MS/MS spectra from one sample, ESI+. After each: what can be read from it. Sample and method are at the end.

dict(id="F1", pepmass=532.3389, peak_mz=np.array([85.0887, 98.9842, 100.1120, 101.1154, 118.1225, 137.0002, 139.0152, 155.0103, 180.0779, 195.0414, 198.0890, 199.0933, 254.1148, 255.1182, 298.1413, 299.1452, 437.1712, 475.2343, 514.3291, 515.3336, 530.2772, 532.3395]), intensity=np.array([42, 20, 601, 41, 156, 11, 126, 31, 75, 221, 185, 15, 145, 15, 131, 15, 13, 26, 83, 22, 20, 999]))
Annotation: Precursor loses H2O to 514.3291. Tentative formulas, best first: C27H51NO7P+, score 0.85. The first would be C27H50NO7P as [M+H]+. Assuming C27H51NO7P+: peaks explained: 514.3291 C27H49NO6P+, 298.1413 C11H25NO6P+, 254.1148 C9H21NO5P+, 198.0890 C6H17NO4P+, 195.0414 C6H12O5P+, 180.0779 C6H15NO3P+, 155.0103 C3H8O5P+, 139.0152 C3H8O4P+, 118.1225 C6H16NO+, 100.1120 C6H14N+. Observed at 8.4 min.

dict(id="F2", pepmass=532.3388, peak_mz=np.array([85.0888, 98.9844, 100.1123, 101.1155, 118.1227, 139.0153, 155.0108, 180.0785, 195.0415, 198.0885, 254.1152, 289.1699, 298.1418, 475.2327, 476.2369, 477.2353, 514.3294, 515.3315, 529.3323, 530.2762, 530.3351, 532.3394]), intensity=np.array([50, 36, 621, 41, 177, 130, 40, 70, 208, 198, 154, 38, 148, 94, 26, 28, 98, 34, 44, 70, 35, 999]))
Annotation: Precursor loses H2O to 514.3294. Tentative formulas, best first: C27H51NO7P+, score 0.84. The first would be C27H50NO7P as [M+H]+. Assuming C27H51NO7P+: assigned ions: 514.3294 C27H49NO6P+, 298.1418 C11H25NO6P+, 254.1152 C9H21NO5P+, 198.0885 C6H17NO4P+, 195.0415 C6H12O5P+, 180.0785 C6H15NO3P+, 155.0108 C3H8O5P+, 139.0153 C3H8O4P+, 118.1227 C6H16NO+, 100.1123 C6H14N+, 98.9844 H4O4P+. Observed at 8.5 min.

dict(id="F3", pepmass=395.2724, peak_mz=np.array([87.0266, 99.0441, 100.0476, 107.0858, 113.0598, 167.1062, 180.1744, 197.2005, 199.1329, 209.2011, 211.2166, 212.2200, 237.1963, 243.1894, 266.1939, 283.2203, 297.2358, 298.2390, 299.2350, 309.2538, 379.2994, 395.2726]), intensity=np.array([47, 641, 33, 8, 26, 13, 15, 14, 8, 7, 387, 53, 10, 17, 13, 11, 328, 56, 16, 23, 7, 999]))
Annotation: Low-mass fragments fit 99.0441 C5H7O2+. Tentative formulas, best first: C22H39N2O2S+, score 0.30. Observed at 8.5 min.

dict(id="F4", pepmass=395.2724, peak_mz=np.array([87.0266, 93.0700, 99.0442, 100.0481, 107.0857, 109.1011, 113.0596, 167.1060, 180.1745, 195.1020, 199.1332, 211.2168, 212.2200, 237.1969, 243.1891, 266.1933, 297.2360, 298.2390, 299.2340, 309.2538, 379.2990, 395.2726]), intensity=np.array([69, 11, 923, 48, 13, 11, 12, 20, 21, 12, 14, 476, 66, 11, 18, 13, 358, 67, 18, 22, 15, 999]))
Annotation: Low-mass fragments fit 99.0442 C5H7O2+. Tentative formulas, best first: C22H39N2O2S+, score 0.09. Observed at 8.6 min.

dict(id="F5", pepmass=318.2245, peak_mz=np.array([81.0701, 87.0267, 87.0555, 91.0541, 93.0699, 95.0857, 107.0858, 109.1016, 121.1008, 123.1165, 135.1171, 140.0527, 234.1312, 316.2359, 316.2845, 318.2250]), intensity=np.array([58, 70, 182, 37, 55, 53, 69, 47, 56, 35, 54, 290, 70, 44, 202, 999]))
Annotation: Low-mass fragments fit 135.1171 C10H15+, 123.1165 C9H15+, 121.1008 C9H13+, 109.1016 C8H13+, 107.0858 C8H11+, 95.0857 C7H11+, 93.0699 C7H9+, 91.0541 C7H7+, 87.0555 C3H7N2O+, 81.0701 C6H9+. Observed at 8.6 min.

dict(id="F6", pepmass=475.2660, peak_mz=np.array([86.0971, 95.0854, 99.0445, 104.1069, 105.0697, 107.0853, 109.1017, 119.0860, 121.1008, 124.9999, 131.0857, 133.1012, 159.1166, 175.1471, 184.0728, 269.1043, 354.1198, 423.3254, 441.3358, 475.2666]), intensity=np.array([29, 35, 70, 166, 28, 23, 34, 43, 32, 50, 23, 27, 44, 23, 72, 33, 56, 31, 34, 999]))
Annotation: Low-mass fragments fit 159.1166 C12H15+, 133.1012 C10H13+, 131.0857 C10H11+, 121.1008 C9H13+, 119.0860 C9H11+, 109.1017 C8H13+, 107.0853 C8H11+, 105.0697 C8H9+, 104.1069 C5H14NO+, 99.0445 C5H7O2+, 95.0854 C7H11+, 86.0971 C5H12N+. Often a marker: 104.1069 (choline); isomers are possible. Observed at 8.6 min.

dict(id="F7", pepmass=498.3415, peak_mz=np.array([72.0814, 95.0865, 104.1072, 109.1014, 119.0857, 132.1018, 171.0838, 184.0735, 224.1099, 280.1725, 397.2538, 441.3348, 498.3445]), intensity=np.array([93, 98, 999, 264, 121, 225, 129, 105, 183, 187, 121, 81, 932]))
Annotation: Low-mass fragments fit 119.0857 C9H11+, 109.1014 C8H13+, 104.1072 C5H14NO+, 72.0814 C4H10N+. Often a marker: 104.1072 (choline); isomers are possible. Observed at 8.6 min.

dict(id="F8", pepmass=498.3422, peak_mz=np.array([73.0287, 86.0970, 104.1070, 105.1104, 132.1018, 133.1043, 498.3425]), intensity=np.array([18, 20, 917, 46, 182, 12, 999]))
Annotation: Tentative formulas, best first: C27H48NO7+, score 0.52. The first would be C27H47NO7 as [M+H]+. Assuming C27H48NO7+: fragment formulas: 132.1018 C6H14NO2+, 104.1070 C5H14NO+. Observed at 8.6 min.

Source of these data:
Organism or sample type: Callyspongia (sponge)
Material: frozen sponge tissue
Extract: dichloromethane-methanol (1:1)
Setting: Solomon Islands
Method: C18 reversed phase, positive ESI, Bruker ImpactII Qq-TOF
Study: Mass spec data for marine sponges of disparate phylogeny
